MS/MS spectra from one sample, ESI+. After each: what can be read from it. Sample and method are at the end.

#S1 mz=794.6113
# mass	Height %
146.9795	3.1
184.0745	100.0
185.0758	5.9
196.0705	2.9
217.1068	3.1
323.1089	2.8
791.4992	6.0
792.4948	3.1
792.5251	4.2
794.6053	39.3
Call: Likely the lipid PC O-38:5 (C46H84NO7P, [M+H]+). (p = 0.75). Eluted at 11.0 min.

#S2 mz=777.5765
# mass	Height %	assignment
125.0010	7.7	C2H6O4P+
168.0777	11.5	C5H15NO3P+
184.0737	44.8
185.0722	8.1
266.1303	6.8
773.5847	5.8
774.5985	7.0
775.5455	8.4
775.6061	7.6
777.5693	100.0	precursor
Call: Tentative composition C41H82N2O9P+. Eluted at 10.6 min.

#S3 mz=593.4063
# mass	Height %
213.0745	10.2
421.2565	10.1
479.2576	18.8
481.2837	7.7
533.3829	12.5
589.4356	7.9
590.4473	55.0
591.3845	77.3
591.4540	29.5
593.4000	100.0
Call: Tentative composition C32H58NaO8+. Eluted at 10.8 min.

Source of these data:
Sample origin: Cyanobacteria
MS platform: maXis
Preparation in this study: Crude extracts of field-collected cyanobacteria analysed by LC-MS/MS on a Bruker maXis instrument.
Method: maXis LC-MS/MS
Material: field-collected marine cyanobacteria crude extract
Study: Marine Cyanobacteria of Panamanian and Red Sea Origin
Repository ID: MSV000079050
